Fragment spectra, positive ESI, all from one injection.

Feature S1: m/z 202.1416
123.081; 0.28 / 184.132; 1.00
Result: Tentatively 9-(methylamino)-9-oxononanoic acid, CNC(=O)CCCCCCCC(=O)O (C10H19NO3, [M+H]+). This scan alone may not settle the call. It comes off at 3.0 min. Energy setting: 20.
Ranked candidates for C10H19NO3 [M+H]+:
- 9-(methylamino)-9-oxononanoic acid, CNC(=O)CCCCCCCC(=O)O (68%)
- other (32%)
Peak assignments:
- m/z 184.132 C10H18NO2+ (H2O lost)
- m/z 123.081 C8H11O+ (C2H9NO2 lost)

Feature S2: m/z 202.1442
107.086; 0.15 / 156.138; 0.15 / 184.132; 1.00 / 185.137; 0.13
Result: Likely formula C10H19NO3 ([M+H]+, ion C10H20NO3+). It comes off at 3.0 min. Energy setting: 20.
Ranked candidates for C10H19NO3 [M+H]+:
- 9-(methylamino)-9-oxononanoic acid, CNC(=O)CCCCCCCC(=O)O (31%)
- other (69%)
Peak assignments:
- m/z 184.132 C10H18NO2+ (H2O lost)
- m/z 156.138 C9H18NO+ (CH2O2 lost)
- m/z 107.086 C8H11+ (C2H9NO3 lost)

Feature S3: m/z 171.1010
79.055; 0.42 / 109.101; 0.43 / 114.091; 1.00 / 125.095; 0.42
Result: Tentative composition C9H15O3+. This scan alone may not settle the call. It comes off at 3.0 min. Energy setting: 20.
Peak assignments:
- m/z 125.095 C8H13O+ (CH2O2 lost)
- m/z 109.101 C8H13+ (CH2O3 lost)
- m/z 79.055 C6H7+ (C3H8O3 lost)

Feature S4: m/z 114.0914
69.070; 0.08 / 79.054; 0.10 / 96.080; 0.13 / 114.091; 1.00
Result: Likely Caprolactam, OC1=NCCCCC1 (C6H11NO, [M+H]+). It comes off at 3.1 min. Energy setting: 20.
Ranked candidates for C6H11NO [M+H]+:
- Caprolactam, OC1=NCCCCC1 (71%)
- other (29%)
Peak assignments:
- m/z 114.091 precursor
- m/z 96.080 C6H10N+ (H2O lost)
- m/z 79.054 C6H7+ (H2O + NH3 lost)
- m/z 69.070 C5H9+ (CH3NO lost)

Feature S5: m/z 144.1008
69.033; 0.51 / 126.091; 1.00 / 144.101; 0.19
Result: The ion is C7H14NO2+. It comes off at 3.1 min. Energy setting: 20.
Peak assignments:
- m/z 144.101 precursor
- m/z 126.091 C7H12NO+ (H2O lost)
- m/z 69.033 C4H5O+ (C3H9NO lost)

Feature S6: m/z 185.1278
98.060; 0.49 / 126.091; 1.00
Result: Tentatively N-[3-(2-oxopyrrolidin-1-yl)propyl]acetamide, CC(=O)NCCCN1CCCC1=O (C9H16N2O2, [M+H]+). It comes off at 3.2 min. Energy setting: 20.
Ranked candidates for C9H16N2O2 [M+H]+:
- N-[3-(2-oxopyrrolidin-1-yl)propyl]acetamide, CC(=O)NCCCN1CCCC1=O (70%)
- other (30%)
Peak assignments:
- m/z 126.091 C7H12NO+ (C2H5NO lost)
- m/z 98.060 C5H8NO+ (C4H9NO lost)

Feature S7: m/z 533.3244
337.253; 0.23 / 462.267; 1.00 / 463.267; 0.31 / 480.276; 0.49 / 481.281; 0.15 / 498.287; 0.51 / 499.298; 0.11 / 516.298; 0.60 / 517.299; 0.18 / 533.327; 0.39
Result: [M+NH4]+ of C26H45NO7S; probably Taurocholic acid, CC(CCC(=O)NCCS(=O)(=O)O)C1CCC2C3C(O)CC4CC(O)CCC4(C)C3CC(O)C12C or a near isomer. It comes off at 3.2 min. Energy setting: 20.
Ranked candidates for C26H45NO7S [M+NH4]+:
- Taurocholic acid, CC(CCC(=O)NCCS(=O)(=O)O)C1CCC2C3C(O)CC4CC(O)CCC4(C)C3CC(O)C12C (11%)
- CC(CCC(=O)NCCS(=O)(=O)O)C1CCC2C3C(O)CC4CC(O)CCC4(C)C3(O)CCC12C (3%)
- other (86%)
Peak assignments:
- m/z 533.327 precursor
- m/z 516.298 C26H46NO7S+ (NH3 lost)
- m/z 498.287 C26H44NO6S+ (H2O + NH3 lost)
- m/z 480.276 C26H42NO5S+ (2 H2O + NH3 lost)
- m/z 462.267 C26H40NO4S+ (H9NO3 lost)

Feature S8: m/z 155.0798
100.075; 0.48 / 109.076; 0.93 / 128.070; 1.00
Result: Likely 1-(cyanomethyl)pyrrolidine-2-carboxylic acid, N#CCN1CCCC1C(=O)O (C7H10N2O2, [M+H]+). It comes off at 3.2 min. Energy setting: 20.
Ranked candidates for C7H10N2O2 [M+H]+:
- 1-(cyanomethyl)pyrrolidine-2-carboxylic acid, N#CCN1CCCC1C(=O)O (71%)
- other (29%)
Peak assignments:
- m/z 128.070 C6H10NO2+ (HCN lost)
- m/z 109.076 C6H9N2+ (CH2O2 lost)
- m/z 100.075 C5H10NO+ (C2HNO lost)

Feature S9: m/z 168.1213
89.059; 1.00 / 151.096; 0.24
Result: Likely Triethylene glycol, OCCOCCOCCO (C6H14O4, [M+NH4]+). This scan alone may not settle the call. It comes off at 3.3 min. Energy setting: 20.
Ranked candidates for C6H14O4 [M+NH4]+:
- Triethylene glycol, OCCOCCOCCO (77%)
- other (23%)
Peak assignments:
- m/z 151.096 C6H15O4+ (NH3 lost)
- m/z 89.059 C4H9O2+ (*CCOCCO)

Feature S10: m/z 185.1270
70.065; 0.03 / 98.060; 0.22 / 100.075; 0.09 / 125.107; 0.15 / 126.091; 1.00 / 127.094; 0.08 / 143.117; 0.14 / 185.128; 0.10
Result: Likely N-[3-(2-oxopyrrolidin-1-yl)propyl]acetamide, CC(=O)NCCCN1CCCC1=O (C9H16N2O2, [M+H]+). It comes off at 3.4 min. Energy setting: 20.
Ranked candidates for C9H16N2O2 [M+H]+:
- N-[3-(2-oxopyrrolidin-1-yl)propyl]acetamide, CC(=O)NCCCN1CCCC1=O (77%)
- other (23%)
Peak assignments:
- m/z 185.128 precursor
- m/z 143.117 C7H15N2O+ (C2H2O lost)
- m/z 126.091 C7H12NO+ (*CCCN1CCCC1=O)
- m/z 125.107 C7H13N2+ (C2H4O2 lost)
- m/z 100.075 C5H10NO+ (C4H7NO lost)
- m/z 98.060 C5H8NO+ (C4H9NO lost)

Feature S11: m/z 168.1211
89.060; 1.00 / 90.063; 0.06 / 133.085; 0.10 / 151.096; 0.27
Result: Likely Triethylene glycol, OCCOCCOCCO (C6H14O4, [M+NH4]+). It comes off at 3.4 min. Energy setting: 20.
Ranked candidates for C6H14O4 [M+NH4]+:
- Triethylene glycol, OCCOCCOCCO (81%)
- other (19%)
Peak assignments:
- m/z 151.096 C6H15O4+ (NH3 lost)
- m/z 133.085 C6H13O3+ (H2O + NH3 lost)
- m/z 89.060 C4H9O2+ (*CCOCCO)

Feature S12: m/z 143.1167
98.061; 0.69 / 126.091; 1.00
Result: Likely 1-(3-aminopropyl)pyrrolidin-2-one, NCCCN1CCCC1=O (C7H14N2O, [M+H]+). It comes off at 3.4 min. Energy setting: 20.
Ranked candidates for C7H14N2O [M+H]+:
- 1-(3-aminopropyl)pyrrolidin-2-one, NCCCN1CCCC1=O (76%)
- other (24%)
Peak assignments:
- m/z 126.091 C7H12NO+ (NH3 lost)
- m/z 98.061 C5H8NO+ (C2H7N lost)

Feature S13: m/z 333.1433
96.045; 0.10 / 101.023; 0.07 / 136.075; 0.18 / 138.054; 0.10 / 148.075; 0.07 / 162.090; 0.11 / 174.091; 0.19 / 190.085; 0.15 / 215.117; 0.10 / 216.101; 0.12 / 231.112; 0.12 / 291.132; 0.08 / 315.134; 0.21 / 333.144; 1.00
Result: Tentative composition C17H21N2O5+. It comes off at 3.4 min. Energy setting: 20.
Peak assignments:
- m/z 333.144 precursor
- m/z 315.134 C17H19N2O4+ (H2O lost)
- m/z 291.132 C15H19N2O4+ (C2H2O lost)
- m/z 231.112 C13H15N2O2+
- m/z 216.101 C13H14NO2+
- m/z 215.117 C13H15N2O+
- m/z 190.085 C11H12NO2+
- m/z 174.091 C11H12NO+
- m/z 162.090 C10H12NO+
- m/z 148.075 C9H10NO+
- m/z 138.054 C7H8NO2+
- m/z 136.075 C8H10NO+
- m/z 101.023 C4H5O3+
- m/z 96.045 C5H6NO+

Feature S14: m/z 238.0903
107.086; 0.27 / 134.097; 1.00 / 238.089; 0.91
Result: Likely formula C12H15NO2S ([M+H]+, ion C12H16NO2S+). This scan alone may not settle the call. It comes off at 3.4 min. Energy setting: 20.
Ranked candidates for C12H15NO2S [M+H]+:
- 2-(3,5-dimethylphenyl)-1,3-thiazolidine-4-carboxylic acid, Cc1cc(C)cc(C2NC(C(=O)O)CS2)c1 (28%)
- 2-(3,4-dimethylphenyl)-1,3-thiazolidine-4-carboxylic acid, Cc1ccc(C2NC(C(=O)O)CS2)cc1C (24%)
- 2-(2,5-dimethylphenyl)-1,3-thiazolidine-4-carboxylic acid, Cc1ccc(C)c(C2NC(C(=O)O)CS2)c1 (3%)
- other (45%)
Peak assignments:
- m/z 238.089 precursor
- m/z 134.097 C9H12N+
- m/z 107.086 C8H11+

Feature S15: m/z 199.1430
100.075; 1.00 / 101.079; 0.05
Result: The ion is C10H19N2O2+. It comes off at 3.5 min. Energy setting: 20.
Peak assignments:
- m/z 100.075 C5H10NO+ (C5H9NO lost)

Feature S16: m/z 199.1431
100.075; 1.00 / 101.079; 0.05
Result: The ion is C10H19N2O2+. It comes off at 3.5 min. Energy setting: 20.
Peak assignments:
- m/z 100.075 C5H10NO+ (C5H9NO lost)

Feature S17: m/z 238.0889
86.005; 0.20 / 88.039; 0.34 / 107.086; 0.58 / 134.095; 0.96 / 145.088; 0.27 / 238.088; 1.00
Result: Likely formula C12H15NO2S ([M+H]+, ion C12H16NO2S+). This scan alone may not settle the call. It comes off at 3.5 min. Energy setting: 20.
Ranked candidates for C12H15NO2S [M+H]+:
- 2-(3,5-dimethylphenyl)-1,3-thiazolidine-4-carboxylic acid, Cc1cc(C)cc(C2NC(C(=O)O)CS2)c1 (28%)
- 2-(3,4-dimethylphenyl)-1,3-thiazolidine-4-carboxylic acid, Cc1ccc(C2NC(C(=O)O)CS2)cc1C (24%)
- 2-(2,5-dimethylphenyl)-1,3-thiazolidine-4-carboxylic acid, Cc1ccc(C)c(C2NC(C(=O)O)CS2)c1 (3%)
- other (45%)
Peak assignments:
- m/z 238.088 precursor
- m/z 134.095 C9H12N+
- m/z 107.086 C8H11+
- m/z 88.039 C3H6NO2+
- m/z 86.005 C3H4NS+

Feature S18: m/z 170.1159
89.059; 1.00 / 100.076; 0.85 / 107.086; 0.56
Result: Tentative composition C9H16NO2+. It comes off at 3.5 min. Energy setting: 20.
Peak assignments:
- m/z 107.086 C8H11+ (CH5NO2 lost)
- m/z 100.076 C5H10NO+ (C4H6O lost)

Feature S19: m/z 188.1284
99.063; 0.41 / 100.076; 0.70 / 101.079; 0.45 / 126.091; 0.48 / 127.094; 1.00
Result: Tentative composition C9H18NO3+. This ion alone may not settle the call. Much of the strong signal is not assigned to this ion. It comes off at 3.6 min. Energy setting: 20.

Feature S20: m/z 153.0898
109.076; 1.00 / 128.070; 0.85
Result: The ion is C9H13O2+. This scan alone may not settle the call. Much of the strong signal is not assigned to this ion. It comes off at 3.6 min. Energy setting: 20.

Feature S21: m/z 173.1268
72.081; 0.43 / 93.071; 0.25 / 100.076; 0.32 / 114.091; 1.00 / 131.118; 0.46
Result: Likely N-(4-acetamidobutyl)acetamide, CC(=O)NCCCCNC(C)=O (C8H16N2O2, [M+H]+). Class: Carboxylic acids and derivatives. It comes off at 3.8 min. Energy setting: 20.
Ranked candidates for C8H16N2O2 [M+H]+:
- N-(4-acetamidobutyl)acetamide, CC(=O)NCCCCNC(C)=O (76%)
- other (24%)
Peak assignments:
- m/z 131.118 C6H15N2O+ (C2H2O lost)
- m/z 114.091 C6H12NO+ (*CCCCNC(C)=O)
- m/z 100.076 C5H10NO+ (*CCCNC(C)=O)
- m/z 93.071 C7H9+ (CH8N2O2 lost)
- m/z 72.081 C4H10N+

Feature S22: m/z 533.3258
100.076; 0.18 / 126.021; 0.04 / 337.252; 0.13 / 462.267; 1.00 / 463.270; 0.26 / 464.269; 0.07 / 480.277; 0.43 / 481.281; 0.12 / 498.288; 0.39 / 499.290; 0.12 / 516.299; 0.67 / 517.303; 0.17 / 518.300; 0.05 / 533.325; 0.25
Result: [M+NH4]+ of C26H45NO7S; probably Taurocholic acid, CC(CCC(=O)NCCS(=O)(=O)O)C1CCC2C3C(O)CC4CC(O)CCC4(C)C3CC(O)C12C or a near isomer. It comes off at 3.8 min. Energy setting: 20.
Ranked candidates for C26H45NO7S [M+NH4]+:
- Taurocholic acid, CC(CCC(=O)NCCS(=O)(=O)O)C1CCC2C3C(O)CC4CC(O)CCC4(C)C3CC(O)C12C (18%)
- CC(CCC(=O)NCCS(=O)(=O)O)C1CCC2C3C(O)CC4CC(O)CCC4(C)C3(O)CCC12C (9%)
- CC(CCC(=O)NCCS(=O)(=O)O)C1CCC2C3CC(O)C4CC(O)CCC4(C)C3CC(O)C12C (5%)
- other (68%)
Peak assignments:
- m/z 533.325 precursor
- m/z 516.299 C26H46NO7S+ (NH3 lost)
- m/z 498.288 C26H44NO6S+ (H2O + NH3 lost)
- m/z 480.277 C26H42NO5S+ (2 H2O + NH3 lost)
- m/z 462.267 C26H40NO4S+ (H9NO3 lost)
- m/z 126.021 C2H8NO3S+
- m/z 100.076 C5H10NO+

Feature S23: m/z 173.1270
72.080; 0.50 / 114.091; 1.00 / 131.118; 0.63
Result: Likely N-(4-acetamidobutyl)acetamide, CC(=O)NCCCCNC(C)=O (C8H16N2O2, [M+H]+). Class: Carboxylic acids and derivatives. It comes off at 3.8 min. Energy setting: 20.
Ranked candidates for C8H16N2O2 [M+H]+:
- N-(4-acetamidobutyl)acetamide, CC(=O)NCCCCNC(C)=O (78%)
- other (22%)
Peak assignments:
- m/z 131.118 C6H15N2O+ (C2H2O lost)
- m/z 114.091 C6H12NO+ (*CCCCNC(C)=O)
- m/z 72.080 C4H10N+

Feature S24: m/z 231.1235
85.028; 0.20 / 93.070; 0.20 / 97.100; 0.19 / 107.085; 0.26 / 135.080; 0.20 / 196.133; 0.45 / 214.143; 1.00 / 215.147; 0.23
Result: Tentative composition C11H19O5+. This ion alone may not settle the call. Much of the strong signal is not assigned to this ion. It comes off at 3.9 min. Energy setting: 20.

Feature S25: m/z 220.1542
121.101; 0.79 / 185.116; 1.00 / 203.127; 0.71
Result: The ion is C10H22NO4+. It comes off at 3.9 min. Energy setting: 20.
Ranked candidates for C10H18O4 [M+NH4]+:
- Sebacic acid, O=C(O)CCCCCCCCC(=O)O (38%)
- 9-hydroxy-10-oxodecanoic acid, O=CC(O)CCCCCCCC(=O)O (5%)
- other (57%)
Peak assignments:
- m/z 203.127 C10H19O4+ (NH3 lost)
- m/z 185.116 C10H17O3+ (H2O + NH3 lost)
- m/z 121.101 C9H13+ (CH9NO4 lost)

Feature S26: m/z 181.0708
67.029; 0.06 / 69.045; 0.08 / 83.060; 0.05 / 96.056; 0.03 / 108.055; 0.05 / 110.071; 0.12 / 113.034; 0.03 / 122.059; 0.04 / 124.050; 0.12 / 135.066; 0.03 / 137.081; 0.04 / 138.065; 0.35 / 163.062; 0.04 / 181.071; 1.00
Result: Tentatively Theobromine, Cn1cnc2c1c(=O)[nH]c(=O)n2C or a related isomer (C7H8N4O2, [M+H]+). It comes off at 3.9 min. Energy setting: 20.
Ranked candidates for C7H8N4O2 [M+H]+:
- Theobromine, Cn1cnc2c1c(=O)[nH]c(=O)n2C (28%)
- 3,7-dimethyl-9H-purine-6,8-dione, Cn1cnc(=O)c2c1[nH]c(=O)n2C (13%)
- 1,6-dimethylimidazo[1,2-a][1,3,5]triazine-2,4-dione, Cc1cnc2n(C)c(=O)[nH]c(=O)n12 (9%)
- 1,7-dimethyl-9H-purine-6,8-dione, Cn1cnc2[nH]c(=O)n(C)c2c1=O (6%)
- Cn1c(O)nc2c1cnc(=O)n2C (in silico) (6%)
- other (38%)
Peak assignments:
- m/z 181.071 precursor
- m/z 163.062 C7H7N4O+ (H2O lost)
- m/z 138.065 C6H8N3O+ (HNCO lost)
- m/z 137.081 C6H9N4+ (CO2 lost)
- m/z 135.066 C6H7N4+ (CH2O2 lost)
- m/z 124.050 C5H6N3O+ (C2H3NO lost)
- m/z 113.034 C4H5N2O2+ (C3H4N2 lost)
- m/z 110.071 C5H8N3+ (C2HNO2 lost)
- m/z 108.055 C5H6N3+ (C2H3NO2 lost)
- m/z 96.056 C4H6N3+ (C3H3NO2 lost)
- m/z 83.060 C4H7N2+ (C3H2N2O2 lost)
- m/z 69.045 C3H5N2+
- m/z 67.029 C3H3N2+

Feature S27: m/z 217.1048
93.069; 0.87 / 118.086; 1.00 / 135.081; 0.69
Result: Tentative composition C10H17O5+. This ion alone may not settle the call. It comes off at 4.0 min. Energy setting: 20.
Peak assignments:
- m/z 135.081 C9H11O+ (CH6O4 lost)
- m/z 93.069 C7H9+

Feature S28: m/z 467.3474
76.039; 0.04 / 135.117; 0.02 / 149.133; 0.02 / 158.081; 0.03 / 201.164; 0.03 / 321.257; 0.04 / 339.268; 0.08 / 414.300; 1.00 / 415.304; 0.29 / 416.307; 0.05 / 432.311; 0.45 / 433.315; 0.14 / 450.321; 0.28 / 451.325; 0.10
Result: [M+NH4]+ of C26H43NO5; probably Glycoursodeoxycholic acid, CC(CCC(=O)NCC(=O)O)C1CCC2C3C(O)CC4CC(O)CCC4(C)C3CCC12C or a near isomer. This ion alone may not settle the call. It comes off at 4.1 min. Energy setting: 20.
Peak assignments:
- m/z 450.321 C26H44NO5+ (NH3 lost)
- m/z 432.311 C26H42NO4+ (H2O + NH3 lost)
- m/z 414.300 C26H40NO3+ (2 H2O + NH3 lost)
- m/z 339.268 C24H35O+

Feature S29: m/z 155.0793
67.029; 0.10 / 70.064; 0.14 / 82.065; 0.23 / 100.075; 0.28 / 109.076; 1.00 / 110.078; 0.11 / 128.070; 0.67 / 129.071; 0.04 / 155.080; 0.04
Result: Likely 1-(cyanomethyl)pyrrolidine-2-carboxylic acid, N#CCN1CCCC1C(=O)O (C7H10N2O2, [M+H]+). It comes off at 4.1 min. Energy setting: 20.
Ranked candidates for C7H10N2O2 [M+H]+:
- 1-(cyanomethyl)pyrrolidine-2-carboxylic acid, N#CCN1CCCC1C(=O)O (72%)
- other (28%)
Peak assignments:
- m/z 155.080 precursor
- m/z 128.070 C6H10NO2+ (HCN lost)
- m/z 109.076 C6H9N2+ (CH2O2 lost)
- m/z 100.075 C5H10NO+ (C2HNO lost)
- m/z 82.065 C5H8N+ (C2H3NO2 lost)
- m/z 70.064 C4H8N+ pyrrolinium (proline/pyrrolidine immonium)
- m/z 67.029 C3H3N2+ (C4H8O2 lost)

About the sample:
Organism: Homo sapiens
MS platform: Bruker Impact II QqTOF
Study design: Serum metabolomics of adults with NAFLD-related cirrhosis, grouped as compensated or decompensated at baseline. The study asks whether serum metabolic signatures support gut microbial signatures of hepatic decompensation.
Run details: clinical group: decompensated NAFLD-related cirrhosis; material: serum; method: HILIC; SeQuant ZIC-pHILIC Column; Bruker Impact II QqTOF; chromatography: HILIC; SeQuant ZIC-pHILIC Column
Study: Cirrhosis-related metabolomics study
